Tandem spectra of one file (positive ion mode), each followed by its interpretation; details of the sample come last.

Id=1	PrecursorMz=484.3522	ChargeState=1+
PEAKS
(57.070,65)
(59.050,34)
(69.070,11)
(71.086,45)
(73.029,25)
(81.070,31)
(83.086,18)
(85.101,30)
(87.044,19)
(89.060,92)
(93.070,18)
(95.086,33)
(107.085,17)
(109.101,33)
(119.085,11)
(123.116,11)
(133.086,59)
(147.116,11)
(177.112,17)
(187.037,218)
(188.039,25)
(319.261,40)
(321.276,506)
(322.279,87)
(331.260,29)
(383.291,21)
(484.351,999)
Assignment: Small ions: 109.101 C8H13+, 95.086 C7H11+, 89.060 C4H9O2+, 85.101 C6H13+, 81.070 C6H9+, 71.086 C5H11+, 59.050 C3H7O+, 57.070 C4H9+. Possible markers: 89.060 (polyethylene glycol unit). RT = 339 s

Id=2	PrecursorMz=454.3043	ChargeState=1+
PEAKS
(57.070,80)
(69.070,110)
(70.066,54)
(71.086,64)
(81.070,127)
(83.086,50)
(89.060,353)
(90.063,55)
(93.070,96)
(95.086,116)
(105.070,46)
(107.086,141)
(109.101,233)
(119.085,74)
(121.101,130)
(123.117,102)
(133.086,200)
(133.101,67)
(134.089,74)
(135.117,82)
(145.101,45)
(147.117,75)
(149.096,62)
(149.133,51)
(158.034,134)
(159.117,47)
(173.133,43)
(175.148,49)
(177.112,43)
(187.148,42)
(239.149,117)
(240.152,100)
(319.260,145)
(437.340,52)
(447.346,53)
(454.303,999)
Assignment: Small ions: 173.133 C13H17+, 159.117 C12H15+, 149.133 C11H17+, 147.117 C11H15+, 145.101 C11H13+, 135.117 C10H15+, 123.117 C9H15+, 119.085 C9H11+, 109.101 C8H13+, 107.086 C8H11+, 105.070 C8H9+, 95.086 C7H11+, 93.070 C7H9+, 89.060 C4H9O2+, 83.086 C6H11+, 81.070 C6H9+, 71.086 C5H11+, 70.066 C4H8N+, 69.070 C5H9+, 57.070 C4H9+. Possible markers: 89.060 (polyethylene glycol unit), 70.066 (proline immonium). RT = 340 s

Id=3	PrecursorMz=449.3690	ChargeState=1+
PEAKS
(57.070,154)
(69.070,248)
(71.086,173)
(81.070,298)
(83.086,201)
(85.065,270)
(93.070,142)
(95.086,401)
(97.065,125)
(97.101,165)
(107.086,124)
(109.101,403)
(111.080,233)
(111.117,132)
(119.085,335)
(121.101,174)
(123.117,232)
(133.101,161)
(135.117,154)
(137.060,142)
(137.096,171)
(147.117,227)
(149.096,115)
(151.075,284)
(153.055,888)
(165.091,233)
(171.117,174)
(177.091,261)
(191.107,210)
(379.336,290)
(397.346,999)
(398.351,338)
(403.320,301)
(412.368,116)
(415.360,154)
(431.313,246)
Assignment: Small ions: 171.117 C13H15+, 147.117 C11H15+, 135.117 C10H15+, 123.117 C9H15+, 119.085 C9H11+, 111.117 C8H15+, 109.101 C8H13+, 107.086 C8H11+, 97.101 C7H13+, 95.086 C7H11+, 93.070 C7H9+, 83.086 C6H11+, 81.070 C6H9+, 71.086 C5H11+, 69.070 C5H9+, 57.070 C4H9+. RT = 339 s

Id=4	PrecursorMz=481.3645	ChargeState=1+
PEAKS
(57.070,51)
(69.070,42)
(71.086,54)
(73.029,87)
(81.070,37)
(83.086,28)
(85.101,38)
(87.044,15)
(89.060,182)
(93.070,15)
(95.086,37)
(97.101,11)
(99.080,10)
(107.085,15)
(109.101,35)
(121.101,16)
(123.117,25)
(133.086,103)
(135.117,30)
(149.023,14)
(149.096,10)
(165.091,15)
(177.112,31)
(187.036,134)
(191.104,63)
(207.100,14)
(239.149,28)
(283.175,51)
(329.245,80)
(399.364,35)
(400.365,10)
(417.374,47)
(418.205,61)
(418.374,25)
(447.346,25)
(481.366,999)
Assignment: Ion C30H50NaO3+, likely [M+Na]+ of C30H50O3; structure open. Estimated probability 0.76. RT = 341 s.
Peak assignments: 57.070 C4H9+; 69.070 C5H9+; 71.086 C5H11+; 73.029 C3H5O2+; 81.070 C6H9+; 83.086 C6H11+; 85.101 C6H13+; 87.044 C4H7O2+; 93.070 C7H9+; 95.086 C7H11+; 97.101 C7H13+; 99.080 C6H11O+; 107.085 C8H11+; 109.101 C8H13+; 123.117 C9H15+; 135.117 C10H15+; 149.023 C8H5O3+; 149.096 C10H13O+; 165.091 C10H13O2+; 187.036 C9H8NaO3+; 191.104 C10H16NaO2+; 207.100 C10H16NaO3+; 329.245 C20H34NaO2+; 399.364 C28H47O+ (C2H3NaO2 lost); 417.374 C28H49O2+ (C2HNaO lost); 481.366 precursor

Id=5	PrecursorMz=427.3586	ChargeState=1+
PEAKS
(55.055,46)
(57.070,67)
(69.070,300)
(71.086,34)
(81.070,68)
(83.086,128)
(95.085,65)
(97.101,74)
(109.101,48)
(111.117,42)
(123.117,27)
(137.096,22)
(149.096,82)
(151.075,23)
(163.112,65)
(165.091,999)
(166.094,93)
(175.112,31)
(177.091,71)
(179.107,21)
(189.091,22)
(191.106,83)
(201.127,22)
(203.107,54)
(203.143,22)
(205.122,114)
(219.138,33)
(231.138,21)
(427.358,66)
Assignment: Ion C29H47O2+, likely [M+H]+ of C29H46O2; structure open. Class: Prenol lipids. Estimated probability 0.84. RT = 342 s.
Ranked candidates for C29H46O2 [M+H]+: CC(C)=CCCC(C)=CCCC(C)CCCC1(C)CCc2c(C)c(O)c(C)c(C)c2O1, p=0.49; not listed, p=0.51
Peak assignments: 55.055 C4H7+; 57.070 C4H9+; 69.070 C5H9+; 81.070 C6H9+; 83.086 C6H11+; 95.085 C7H11+; 97.101 C7H13+; 109.101 C8H13+; 111.117 C8H15+; 149.096 C10H13O+; 163.112 C11H15O+; 165.091 C10H13O2+; 177.091 C11H13O2+; 191.106 C12H15O2+; 203.107 C13H15O2+; 205.122 C13H17O2+; 427.358 precursor

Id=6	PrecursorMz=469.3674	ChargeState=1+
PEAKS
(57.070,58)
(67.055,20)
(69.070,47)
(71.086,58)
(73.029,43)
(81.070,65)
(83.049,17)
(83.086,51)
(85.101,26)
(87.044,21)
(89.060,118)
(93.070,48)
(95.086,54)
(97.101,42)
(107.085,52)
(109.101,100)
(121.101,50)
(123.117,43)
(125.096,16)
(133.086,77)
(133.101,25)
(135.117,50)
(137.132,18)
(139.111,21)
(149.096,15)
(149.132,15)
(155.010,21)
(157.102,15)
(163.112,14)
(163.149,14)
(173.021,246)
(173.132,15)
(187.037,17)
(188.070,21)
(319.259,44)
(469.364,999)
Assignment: Small ions: 163.149 C12H19+, 157.102 C12H13+, 149.132 C11H17+, 137.132 C10H17+, 135.117 C10H15+, 123.117 C9H15+, 109.101 C8H13+, 107.085 C8H11+, 97.101 C7H13+, 95.086 C7H11+, 93.070 C7H9+, 89.060 C4H9O2+, 87.044 C4H7O2+, 85.101 C6H13+, 83.086 C6H11+, 81.070 C6H9+, 73.029 C3H5O2+, 71.086 C5H11+, 69.070 C5H9+, 67.055 C5H7+, 57.070 C4H9+. Possible markers: 89.060 (polyethylene glycol unit). RT = 341 s

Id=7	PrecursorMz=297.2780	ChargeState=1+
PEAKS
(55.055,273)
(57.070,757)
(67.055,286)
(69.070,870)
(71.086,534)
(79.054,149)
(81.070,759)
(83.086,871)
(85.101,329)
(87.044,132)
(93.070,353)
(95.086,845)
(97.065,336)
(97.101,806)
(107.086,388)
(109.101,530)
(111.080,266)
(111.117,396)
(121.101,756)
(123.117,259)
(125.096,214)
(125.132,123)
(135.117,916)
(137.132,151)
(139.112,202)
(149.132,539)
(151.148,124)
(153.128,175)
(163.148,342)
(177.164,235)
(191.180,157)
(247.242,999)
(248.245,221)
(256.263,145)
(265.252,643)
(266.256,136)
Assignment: A weak lead: FA 18:1 methyl ester, C19H36O2, [M+H]+. Estimated probability 0.65. RT = 341 s.
Peak assignments: 55.055 C4H7+; 57.070 C4H9+; 67.055 C5H7+; 69.070 C5H9+; 71.086 C5H11+; 79.054 C6H7+; 81.070 C6H9+; 83.086 C6H11+; 85.101 C6H13+; 87.044 C4H7O2+; 93.070 C7H9+; 95.086 C7H11+; 97.065 C6H9O+; 97.101 C7H13+; 107.086 C8H11+; 109.101 C8H13+; 111.080 C7H11O+; 111.117 C8H15+; 123.117 C9H15+; 125.096 C8H13O+; 125.132 C9H17+; 135.117 C10H15+; 137.132 C10H17+; 139.112 C9H15O+; 149.132 C11H17+; 151.148 C11H19+; 153.128 C10H17O+; 163.148 C12H19+; 247.242 C18H31+ (CH6O2 lost); 265.252 C18H33O+ (CH4O lost)

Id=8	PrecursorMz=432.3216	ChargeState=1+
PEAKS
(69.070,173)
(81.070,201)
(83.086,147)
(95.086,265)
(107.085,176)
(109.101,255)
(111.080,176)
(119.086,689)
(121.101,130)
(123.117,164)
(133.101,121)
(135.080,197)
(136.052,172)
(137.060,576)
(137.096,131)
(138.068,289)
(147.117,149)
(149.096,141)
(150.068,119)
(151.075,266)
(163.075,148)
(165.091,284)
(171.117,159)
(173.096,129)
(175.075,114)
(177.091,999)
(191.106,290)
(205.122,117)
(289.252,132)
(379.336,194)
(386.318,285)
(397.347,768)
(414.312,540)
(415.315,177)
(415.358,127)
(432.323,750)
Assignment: Losses from the precursor: H2O to 414.312, CH2O2 to 386.318. Small ions: 171.117 C13H15+, 147.117 C11H15+, 123.117 C9H15+, 119.086 C9H11+, 109.101 C8H13+, 107.085 C8H11+, 95.086 C7H11+, 83.086 C6H11+, 81.070 C6H9+, 69.070 C5H9+. RT = 340 s

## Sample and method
Organism: Rattus norvegicus
MS platform: Q Exactive
Material: feces
Project: ONR RatStudy
